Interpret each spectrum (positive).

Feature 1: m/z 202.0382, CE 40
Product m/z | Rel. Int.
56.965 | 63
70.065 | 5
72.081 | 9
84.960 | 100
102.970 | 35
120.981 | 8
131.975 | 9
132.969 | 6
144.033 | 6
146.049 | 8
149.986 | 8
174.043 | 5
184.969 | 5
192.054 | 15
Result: Reads as calcium adduct ion (CaC6H12NO4+). Estimated probability 0.76. Retention time: 68 s.

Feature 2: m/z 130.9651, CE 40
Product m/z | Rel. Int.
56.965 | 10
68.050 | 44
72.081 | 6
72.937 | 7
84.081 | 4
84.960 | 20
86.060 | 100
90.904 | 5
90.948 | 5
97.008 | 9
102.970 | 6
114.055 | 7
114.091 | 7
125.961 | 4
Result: Mass differences fit CH2O2 to 84.960. Retention time: 69 s.

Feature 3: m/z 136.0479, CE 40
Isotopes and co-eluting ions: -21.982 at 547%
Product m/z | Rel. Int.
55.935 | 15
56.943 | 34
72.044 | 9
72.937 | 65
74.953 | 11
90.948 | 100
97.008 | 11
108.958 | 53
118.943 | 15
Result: Ion formula probably C4H7N3NaO+. This ion alone may not settle the call. Much of the strong signal is not assigned to this ion. Retention time: 70 s.

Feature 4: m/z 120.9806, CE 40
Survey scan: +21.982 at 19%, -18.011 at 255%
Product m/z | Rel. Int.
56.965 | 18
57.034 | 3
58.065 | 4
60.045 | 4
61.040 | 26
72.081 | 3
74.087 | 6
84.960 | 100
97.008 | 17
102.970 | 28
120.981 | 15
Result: Likely inorganic or metal-containing ion. Estimated probability 0.80. Retention time: 71 s.

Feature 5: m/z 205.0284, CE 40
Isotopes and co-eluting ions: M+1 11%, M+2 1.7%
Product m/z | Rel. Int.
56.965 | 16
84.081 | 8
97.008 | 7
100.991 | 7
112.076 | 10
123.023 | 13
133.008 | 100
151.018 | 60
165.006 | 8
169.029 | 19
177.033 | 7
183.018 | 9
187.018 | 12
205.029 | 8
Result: Mass differences fit H2O to 187.018. Retention time: 73 s.

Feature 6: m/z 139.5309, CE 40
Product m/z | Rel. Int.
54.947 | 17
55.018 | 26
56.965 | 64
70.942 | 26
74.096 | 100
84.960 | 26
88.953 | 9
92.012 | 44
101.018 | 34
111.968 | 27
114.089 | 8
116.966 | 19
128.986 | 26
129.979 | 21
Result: No confident match or formula. The spectrum may be mixed. Retention time: 73 s.

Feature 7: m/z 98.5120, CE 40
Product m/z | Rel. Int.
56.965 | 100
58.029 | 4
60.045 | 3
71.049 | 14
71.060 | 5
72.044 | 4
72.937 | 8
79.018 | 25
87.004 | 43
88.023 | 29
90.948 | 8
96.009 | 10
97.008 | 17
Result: No annotation. The spectrum may be mixed. Retention time: 74 s.

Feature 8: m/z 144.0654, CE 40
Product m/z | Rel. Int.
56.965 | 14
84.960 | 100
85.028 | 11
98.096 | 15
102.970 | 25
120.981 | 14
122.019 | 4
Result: Ion formula probably C6H10NO3+. This ion alone may not settle the call. Much of the strong signal is not assigned to this ion. The spectrum may be mixed. Retention time: 75 s.

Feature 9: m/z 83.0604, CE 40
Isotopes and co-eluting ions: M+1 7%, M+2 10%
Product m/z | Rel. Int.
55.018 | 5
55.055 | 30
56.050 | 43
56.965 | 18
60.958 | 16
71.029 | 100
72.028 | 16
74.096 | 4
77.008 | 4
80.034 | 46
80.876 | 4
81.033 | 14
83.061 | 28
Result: The ion is C4H7N2+. A better scan would help confirm this. Much of the strong signal is not assigned to this ion. Retention time: 77 s.

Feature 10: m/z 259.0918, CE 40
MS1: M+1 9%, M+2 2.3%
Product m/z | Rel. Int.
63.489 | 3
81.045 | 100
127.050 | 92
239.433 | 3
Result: Likely formula C10H14N2O6 ([M+H]+, ion C10H15N2O6+). Estimated probability 0.98. Retention time: 80 s.
Assigned peaks: m/z 81.045 C4H5N2+; m/z 127.050 C5H7N2O2+
Chance of each structure for C10H14N2O6 [M+H]+: Imidazoleacetic acid riboside, O=C(O)Cc1cn(C2OC(CO)C(O)C2O)cn1 (0.41); not listed (0.59)

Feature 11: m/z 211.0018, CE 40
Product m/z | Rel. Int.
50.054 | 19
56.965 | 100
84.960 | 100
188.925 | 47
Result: Likely inorganic or metal-containing ion. Estimated probability 0.80. The spectrum may be mixed. Retention time: 83 s.

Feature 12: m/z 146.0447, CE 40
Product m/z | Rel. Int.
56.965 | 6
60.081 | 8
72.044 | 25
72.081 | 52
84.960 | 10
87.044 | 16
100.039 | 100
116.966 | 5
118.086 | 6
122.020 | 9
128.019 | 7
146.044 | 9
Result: Likely formula C5H7NO4 ([M+H]+, ion C5H8NO4+). Estimated probability 0.82. The spectrum may be mixed. Retention time: 83 s.
Assigned peaks: m/z 72.044 C3H6NO+; m/z 87.044 C4H7O2+; m/z 100.039 C4H6NO2+; m/z 146.044 precursor

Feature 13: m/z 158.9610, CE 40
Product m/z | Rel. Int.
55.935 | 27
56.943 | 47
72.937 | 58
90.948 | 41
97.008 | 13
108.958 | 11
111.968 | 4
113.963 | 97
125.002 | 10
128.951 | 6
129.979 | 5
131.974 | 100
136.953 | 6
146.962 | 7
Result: Likely inorganic or metal-containing ion. Estimated probability 0.80. Retention time: 83 s.

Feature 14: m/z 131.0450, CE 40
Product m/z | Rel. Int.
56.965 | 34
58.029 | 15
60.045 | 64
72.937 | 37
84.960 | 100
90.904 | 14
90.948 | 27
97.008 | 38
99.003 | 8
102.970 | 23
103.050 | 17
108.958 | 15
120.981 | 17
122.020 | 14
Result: The ion is C4H7N2O3+. This ion alone may not settle the call. Much of the strong signal is not assigned to this ion. The spectrum may be mixed. Retention time: 87 s.

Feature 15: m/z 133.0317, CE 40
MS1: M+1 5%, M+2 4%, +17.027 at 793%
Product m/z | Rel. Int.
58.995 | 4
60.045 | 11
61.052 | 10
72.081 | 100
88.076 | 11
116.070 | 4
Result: The ion is C5H9O2S+. This ion alone may not settle the call. Much of the strong signal is not assigned to this ion. Retention time: 87 s.

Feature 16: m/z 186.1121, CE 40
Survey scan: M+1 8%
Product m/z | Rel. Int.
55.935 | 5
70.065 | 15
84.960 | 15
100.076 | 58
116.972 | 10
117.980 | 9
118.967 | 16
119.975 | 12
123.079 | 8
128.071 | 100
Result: Likely formula C9H15NO3 ([M+H]+, ion C9H16NO3+). The call may need more than this one scan. Estimated probability 0.70. Retention time: 88 s.
Assigned peaks: m/z 70.065 C4H8N+; m/z 100.076 C5H10NO+; m/z 128.071 C6H10NO2+
Chance of each structure for C9H15NO3 [M+H]+: CC(=O)CCN1CCCC1C(=O)O (in silico) (0.13); not listed (0.87)

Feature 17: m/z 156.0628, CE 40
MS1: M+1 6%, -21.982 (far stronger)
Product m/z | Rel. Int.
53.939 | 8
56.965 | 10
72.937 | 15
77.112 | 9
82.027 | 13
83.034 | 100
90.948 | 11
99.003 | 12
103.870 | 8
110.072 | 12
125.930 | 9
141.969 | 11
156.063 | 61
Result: Ion formula probably C5H11NNaO3+. Likely class: Carboxylic acids and derivatives. Estimated probability 0.64. Retention time: 89 s.
Assigned peaks: m/z 82.027 C2H5NNaO+; m/z 156.063 precursor
Chance of each structure for C5H11NO3 [M+Na]+: 1-hydroxy-N,N-dimethyl-1-oxopropan-2-amine oxide, CC(C(=O)O)[N+](C)(C)[O-] (in silico) (0.18); not listed (0.82)

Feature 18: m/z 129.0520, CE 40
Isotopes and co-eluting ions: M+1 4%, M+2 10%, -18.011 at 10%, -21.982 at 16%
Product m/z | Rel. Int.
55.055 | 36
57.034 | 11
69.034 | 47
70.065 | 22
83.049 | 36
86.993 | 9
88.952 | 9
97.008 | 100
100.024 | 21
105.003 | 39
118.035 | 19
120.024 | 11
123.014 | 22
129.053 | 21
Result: No confident match or formula. Retention time: 90 s.

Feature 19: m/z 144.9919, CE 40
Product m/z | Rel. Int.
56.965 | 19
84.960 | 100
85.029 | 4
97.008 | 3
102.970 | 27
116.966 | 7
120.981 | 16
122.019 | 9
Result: Likely inorganic or metal-containing ion. Estimated probability 0.80. The spectrum may be mixed. Retention time: 91 s.

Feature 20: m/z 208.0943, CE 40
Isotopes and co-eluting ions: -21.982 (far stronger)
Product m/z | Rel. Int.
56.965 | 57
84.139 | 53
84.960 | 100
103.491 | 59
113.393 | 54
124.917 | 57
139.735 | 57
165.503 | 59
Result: Ion formula probably C9H15NNaO3+. This ion alone may not settle the call. Much of the strong signal is not assigned to this ion. Retention time: 92 s.

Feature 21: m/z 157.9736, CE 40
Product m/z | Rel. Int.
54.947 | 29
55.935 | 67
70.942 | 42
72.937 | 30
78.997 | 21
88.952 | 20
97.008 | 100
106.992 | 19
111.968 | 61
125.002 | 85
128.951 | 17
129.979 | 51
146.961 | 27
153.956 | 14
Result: Likely inorganic or metal-containing ion. Estimated probability 0.80. The spectrum may be mixed. Retention time: 94 s.

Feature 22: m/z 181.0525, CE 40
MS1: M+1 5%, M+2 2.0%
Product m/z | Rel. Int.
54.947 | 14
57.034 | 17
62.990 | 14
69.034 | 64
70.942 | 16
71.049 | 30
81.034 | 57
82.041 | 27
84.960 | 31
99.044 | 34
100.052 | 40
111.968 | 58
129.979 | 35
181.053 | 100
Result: Ion formula probably C6H13O4S+. The call may need more than this one scan. Estimated probability 0.79. Retention time: 94 s.
Assigned peaks: m/z 57.034 C3H5O+; m/z 62.990 CH3OS+; m/z 69.034 C4H5O+; m/z 71.049 C4H7O+; m/z 81.034 C5H5O+; m/z 99.044 C5H7O2+; m/z 181.053 precursor
Chance of each structure for C6H14O5S [M+H-H2O]+: C[S+]([O-])CC(O)C(O)C(O)CO (in silico) (0.12); not listed (0.88)

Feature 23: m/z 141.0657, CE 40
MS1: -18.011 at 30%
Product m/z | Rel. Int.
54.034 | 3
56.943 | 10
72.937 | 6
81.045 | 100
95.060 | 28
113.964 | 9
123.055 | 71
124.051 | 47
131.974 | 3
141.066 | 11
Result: Tentatively imidazole propionate, O=C(O)CCc1c[nH]cn1 (C6H8N2O2, [M+H]+). Likely class: Azoles. Estimated probability 0.67. Retention time: 96 s.
Assigned peaks: m/z 81.045 C4H5N2+; m/z 95.060 C5H7N2+; m/z 123.055 C6H7N2O+; m/z 141.066 precursor
Chance of each structure for C6H8N2O2 [M+H]+: imidazole propionate, O=C(O)CCc1c[nH]cn1 (0.67); 2-(1,2-dihydropyrazin-2-yl)acetic acid, O=C(O)CC1C=NC=CN1 (0.11); 2-(1,2-dihydropyrimidin-2-yl)acetic acid, O=C(O)CC1N=CC=CN1 (0.05); not listed (0.17)

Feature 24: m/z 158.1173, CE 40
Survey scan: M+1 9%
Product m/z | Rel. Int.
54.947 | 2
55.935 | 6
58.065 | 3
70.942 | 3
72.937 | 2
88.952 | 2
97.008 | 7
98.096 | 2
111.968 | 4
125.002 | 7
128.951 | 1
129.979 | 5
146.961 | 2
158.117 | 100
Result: Ion formula probably C8H16NO2+. The call may need more than this one scan. Retention time: 99 s.

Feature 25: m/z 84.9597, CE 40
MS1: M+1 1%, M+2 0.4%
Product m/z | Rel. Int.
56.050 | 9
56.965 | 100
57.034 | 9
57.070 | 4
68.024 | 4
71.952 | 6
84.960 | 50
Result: Likely inorganic or metal-containing ion. Estimated probability 0.80. Retention time: 104 s.

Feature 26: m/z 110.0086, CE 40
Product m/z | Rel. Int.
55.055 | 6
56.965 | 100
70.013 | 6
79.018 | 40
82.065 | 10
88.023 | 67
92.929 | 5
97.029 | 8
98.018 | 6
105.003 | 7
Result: Unassigned. The spectrum may be mixed. Retention time: 104 s.

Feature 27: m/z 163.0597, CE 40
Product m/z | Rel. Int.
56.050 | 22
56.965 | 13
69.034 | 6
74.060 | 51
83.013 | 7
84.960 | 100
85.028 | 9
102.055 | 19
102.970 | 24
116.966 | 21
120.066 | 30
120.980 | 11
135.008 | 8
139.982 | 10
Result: Ion formula probably C6H11O5+. Much of the strong signal is not assigned to this ion. The spectrum may be mixed. Retention time: 105 s.

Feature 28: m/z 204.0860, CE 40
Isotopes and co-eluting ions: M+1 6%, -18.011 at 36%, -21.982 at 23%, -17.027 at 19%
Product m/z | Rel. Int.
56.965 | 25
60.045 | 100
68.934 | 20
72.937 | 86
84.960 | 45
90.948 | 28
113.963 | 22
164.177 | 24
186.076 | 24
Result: Ion formula probably C8H14NO5+. Much of the strong signal is not assigned to this ion. Retention time: 105 s.

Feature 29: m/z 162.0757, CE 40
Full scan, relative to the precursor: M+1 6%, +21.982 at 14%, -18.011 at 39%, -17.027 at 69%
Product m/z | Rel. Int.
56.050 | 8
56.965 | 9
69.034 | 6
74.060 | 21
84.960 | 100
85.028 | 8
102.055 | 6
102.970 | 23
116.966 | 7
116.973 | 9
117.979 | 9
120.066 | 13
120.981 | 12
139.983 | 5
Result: Likely formula C6H11NO4 ([M+H]+, ion C6H12NO4+). Much of the strong signal is not assigned to this ion. Retention time: 107 s.

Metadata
Organism: Canis lupus familiaris
Mass spectrometer: Thermo Q Exactive Orbitrap
Sample: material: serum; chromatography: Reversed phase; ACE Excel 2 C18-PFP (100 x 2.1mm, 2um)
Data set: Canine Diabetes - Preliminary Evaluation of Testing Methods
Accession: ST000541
